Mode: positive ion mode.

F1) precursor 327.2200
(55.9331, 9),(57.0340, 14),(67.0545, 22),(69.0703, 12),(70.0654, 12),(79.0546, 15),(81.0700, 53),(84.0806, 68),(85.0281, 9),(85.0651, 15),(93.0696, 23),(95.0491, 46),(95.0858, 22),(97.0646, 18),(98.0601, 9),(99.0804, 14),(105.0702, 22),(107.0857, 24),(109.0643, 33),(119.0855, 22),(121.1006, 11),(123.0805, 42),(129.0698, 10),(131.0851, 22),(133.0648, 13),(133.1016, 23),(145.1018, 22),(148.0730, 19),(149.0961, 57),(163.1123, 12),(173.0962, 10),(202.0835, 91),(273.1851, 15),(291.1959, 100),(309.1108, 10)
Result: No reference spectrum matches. Formula: undetermined. Small ions: 163.1123 C11H15O+, 149.0961 C10H13O+, 133.1016 C10H13+, 123.0805 C8H11O+, 121.1006 C9H13+, 119.0855 C9H11+, 107.0857 C8H11+, 105.0702 C8H9+, 99.0804 C6H11O+, 98.0601 C5H8NO+, 97.0646 C6H9O+, 95.0858 C7H11+, 95.0491 C6H7O+, 93.0696 C7H9+, 85.0651 C5H9O+, 85.0281 C4H5O2+, 84.0806 C5H10N+, 81.0700 C6H9+, 79.0546 C6H7+, 70.0654 C4H8N+, 69.0703 C5H9+, 67.0545 C5H7+, 57.0340 C3H5O+. Possible markers: 84.0806 (lysine or pipecolate immonium). Retention 222 s.

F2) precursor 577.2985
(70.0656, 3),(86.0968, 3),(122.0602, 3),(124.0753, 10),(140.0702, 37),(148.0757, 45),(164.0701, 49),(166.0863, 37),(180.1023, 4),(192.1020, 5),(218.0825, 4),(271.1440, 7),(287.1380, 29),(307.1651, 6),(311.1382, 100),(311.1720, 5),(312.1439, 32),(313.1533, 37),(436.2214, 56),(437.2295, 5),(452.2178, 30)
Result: Tentative composition C32H41N4O6+. Estimated probability 0.58. Retention 224 s.
Annotated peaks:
  m/z 124.0753 C7H10NO+
  m/z 140.0702 C7H10NO2+
  m/z 148.0757 C9H10NO+
  m/z 164.0701 C9H10NO2+
  m/z 166.0863 C9H12NO2+
  m/z 192.1020 C11H14NO2+
  m/z 271.1440 C16H19N2O2+
  m/z 287.1380 C16H19N2O3+
  m/z 307.1651 C16H23N2O4+
  m/z 311.1382 C18H19N2O3+
  m/z 311.1720 C14H23N4O4+
  m/z 313.1533 C18H21N2O3+
  m/z 436.2214 C25H30N3O4+
  m/z 452.2178 C25H30N3O5+

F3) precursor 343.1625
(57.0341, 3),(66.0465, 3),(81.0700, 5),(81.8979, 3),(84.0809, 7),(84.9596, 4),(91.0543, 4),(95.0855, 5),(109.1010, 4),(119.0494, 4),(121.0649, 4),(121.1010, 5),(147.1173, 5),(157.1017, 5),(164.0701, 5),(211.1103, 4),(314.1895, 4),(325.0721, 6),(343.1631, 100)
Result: Tentative composition C17H24N2NaO4+. A better scan would help confirm this. Estimated probability 0.84. Retention 222 s.
Annotated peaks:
  m/z 57.0341 C3H5O+
  m/z 81.0700 C6H9+
  m/z 84.0809 C5H10N+
  m/z 91.0543 C7H7+
  m/z 95.0855 C7H11+
  m/z 109.1010 C8H13+
  m/z 119.0494 C8H7O+
  m/z 121.0649 C8H9O+
  m/z 121.1010 C9H13+
  m/z 147.1173 C11H15+
  m/z 157.1017 C12H13+
  m/z 164.0701 C9H10NO2+
  m/z 343.1631 C17H24N2NaO4+ precursor

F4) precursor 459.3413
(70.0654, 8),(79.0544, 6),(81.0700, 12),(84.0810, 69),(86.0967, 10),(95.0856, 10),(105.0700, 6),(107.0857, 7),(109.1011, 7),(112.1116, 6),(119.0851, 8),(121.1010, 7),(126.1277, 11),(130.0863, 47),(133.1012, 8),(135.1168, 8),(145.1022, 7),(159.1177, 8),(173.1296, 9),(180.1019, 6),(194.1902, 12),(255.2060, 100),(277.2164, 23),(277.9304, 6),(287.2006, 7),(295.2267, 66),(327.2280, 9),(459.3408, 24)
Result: Likely formula C24H46N2O6 ([M+H]+, ion C24H47N2O6+). Class: Carboxylic acids and derivatives. Estimated probability 0.72. Retention 222 s.
Annotated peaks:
  m/z 70.0654 C4H8N+
  m/z 79.0544 C6H7+
  m/z 81.0700 C6H9+
  m/z 84.0810 C5H10N+
  m/z 86.0967 C5H12N+
  m/z 95.0856 C7H11+
  m/z 105.0700 C8H9+
  m/z 107.0857 C8H11+
  m/z 109.1011 C8H13+
  m/z 112.1116 C7H14N+
  m/z 119.0851 C9H11+
  m/z 121.1010 C9H13+
  m/z 126.1277 C8H16N+
  m/z 130.0863 C6H12NO2+
  m/z 133.1012 C10H13+
  m/z 135.1168 C10H15+
  m/z 159.1177 C12H15+
  m/z 180.1019 C10H14NO2+
  m/z 194.1902 C13H24N+
  m/z 255.2060 C14H27N2O2+
  m/z 295.2267 C18H31O3+
  m/z 327.2280 C17H31N2O4+
  m/z 459.3408 C24H47N2O6+ precursor

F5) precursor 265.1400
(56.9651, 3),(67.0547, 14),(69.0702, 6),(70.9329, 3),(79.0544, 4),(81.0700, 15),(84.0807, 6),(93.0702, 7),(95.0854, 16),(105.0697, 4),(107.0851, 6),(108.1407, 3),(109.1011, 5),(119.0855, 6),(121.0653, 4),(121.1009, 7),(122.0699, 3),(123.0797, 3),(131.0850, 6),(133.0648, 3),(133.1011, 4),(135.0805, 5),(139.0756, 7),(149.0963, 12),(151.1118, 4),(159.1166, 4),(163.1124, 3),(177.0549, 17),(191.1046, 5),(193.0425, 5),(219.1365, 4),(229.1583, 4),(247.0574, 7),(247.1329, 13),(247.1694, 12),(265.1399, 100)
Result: Tentative composition C10H21N2O6+. May be an in-source fragment. Estimated probability 0.78. Retention 223 s.
Annotated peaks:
  m/z 67.0547 C5H7+
  m/z 69.0702 C5H9+
  m/z 79.0544 C6H7+
  m/z 81.0700 C6H9+
  m/z 84.0807 C5H10N+
  m/z 93.0702 C7H9+
  m/z 95.0854 C7H11+
  m/z 105.0697 C8H9+
  m/z 107.0851 C8H11+
  m/z 109.1011 C8H13+
  m/z 119.0855 C9H11+
  m/z 121.0653 C8H9O+
  m/z 121.1009 C9H13+
  m/z 123.0797 C8H11O+
  m/z 133.0648 C9H9O+
  m/z 135.0805 C9H11O+
  m/z 139.0756 C8H11O2+
  m/z 265.1399 C10H21N2O6+ precursor

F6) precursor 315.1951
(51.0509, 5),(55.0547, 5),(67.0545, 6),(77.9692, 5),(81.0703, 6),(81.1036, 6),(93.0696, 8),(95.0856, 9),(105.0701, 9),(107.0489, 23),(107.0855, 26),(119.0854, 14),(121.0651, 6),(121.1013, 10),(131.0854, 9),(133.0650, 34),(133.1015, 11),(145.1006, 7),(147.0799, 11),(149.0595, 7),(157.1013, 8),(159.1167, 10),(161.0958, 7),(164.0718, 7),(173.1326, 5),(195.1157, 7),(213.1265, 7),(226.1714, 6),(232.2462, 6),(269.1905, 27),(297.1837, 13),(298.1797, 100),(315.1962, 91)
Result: Tentative composition C20H27O3+. Estimated probability 0.63. Retention 222 s.
Annotated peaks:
  m/z 55.0547 C4H7+
  m/z 67.0545 C5H7+
  m/z 81.0703 C6H9+
  m/z 93.0696 C7H9+
  m/z 95.0856 C7H11+
  m/z 105.0701 C8H9+
  m/z 107.0489 C7H7O+
  m/z 107.0855 C8H11+
  m/z 119.0854 C9H11+
  m/z 121.0651 C8H9O+
  m/z 121.1013 C9H13+
  m/z 131.0854 C10H11+
  m/z 133.0650 C9H9O+
  m/z 133.1015 C10H13+
  m/z 145.1006 C11H13+
  m/z 147.0799 C10H11O+
  m/z 149.0595 C9H9O2+
  m/z 157.1013 C12H13+
  m/z 159.1167 C12H15+
  m/z 161.0958 C11H13O+
  m/z 173.1326 C13H17+
  m/z 195.1157 C15H15+
  m/z 213.1265 C15H17O+
  m/z 269.1905 C19H25O+ loss of CH2O2
  m/z 297.1837 C20H25O2+ loss of H2O
  m/z 315.1962 C20H27O3+ precursor

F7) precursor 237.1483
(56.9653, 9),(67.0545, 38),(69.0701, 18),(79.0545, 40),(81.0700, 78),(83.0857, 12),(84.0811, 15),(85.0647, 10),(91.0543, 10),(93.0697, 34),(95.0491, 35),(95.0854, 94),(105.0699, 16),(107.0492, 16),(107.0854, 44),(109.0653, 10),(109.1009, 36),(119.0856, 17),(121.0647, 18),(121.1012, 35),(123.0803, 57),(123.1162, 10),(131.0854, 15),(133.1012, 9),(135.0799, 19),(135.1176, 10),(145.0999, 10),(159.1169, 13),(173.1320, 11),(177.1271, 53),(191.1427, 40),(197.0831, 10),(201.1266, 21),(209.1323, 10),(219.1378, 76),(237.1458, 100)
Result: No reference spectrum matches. Formula: undetermined. Mass differences fit H2O to 219.1378, 2 H2O to 201.1266, CH2O2 to 191.1427, C2H4O2 to 177.1271. Small ions: 173.1320 C13H17+, 159.1169 C12H15+, 133.1012 C10H13+, 131.0854 C10H11+, 123.1162 C9H15+, 123.0803 C8H11O+, 121.1012 C9H13+, 121.0647 C8H9O+, 119.0856 C9H11+, 109.1009 C8H13+, 109.0653 C7H9O+, 107.0854 C8H11+, 107.0492 C7H7O+, 105.0699 C8H9+, 95.0854 C7H11+, 95.0491 C6H7O+, 93.0697 C7H9+, 91.0543 C7H7+, 85.0647 C5H9O+, 84.0811 C5H10N+, 83.0857 C6H11+, 81.0700 C6H9+, 79.0545 C6H7+, 69.0701 C5H9+, 67.0545 C5H7+. Possible markers: 84.0811 (lysine or pipecolate immonium). Retention 224 s.

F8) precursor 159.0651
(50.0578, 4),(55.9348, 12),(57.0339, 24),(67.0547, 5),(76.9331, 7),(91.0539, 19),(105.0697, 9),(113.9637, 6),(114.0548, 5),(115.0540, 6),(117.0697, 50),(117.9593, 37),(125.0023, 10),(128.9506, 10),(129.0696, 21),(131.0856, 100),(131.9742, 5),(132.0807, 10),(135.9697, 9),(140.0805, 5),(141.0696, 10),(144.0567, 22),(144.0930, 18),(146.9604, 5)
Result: Tentative composition C7H11O4+. A better scan would help confirm this. Retention 222 s.

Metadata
Source: Mus musculus
Mass spectrometer: Q Exactive
This injection: treatment: BBS (control); time: surgery; method: C18 reverse phase, positive mode, Q Exactive; latitude and longitude as deposited: 42.06 N, 87.67 W; extract: methanol-water (1:1); sleep: ad libitum; material: stool; strain: C57BL/6N
Study: ONR Primary - Stool
Repository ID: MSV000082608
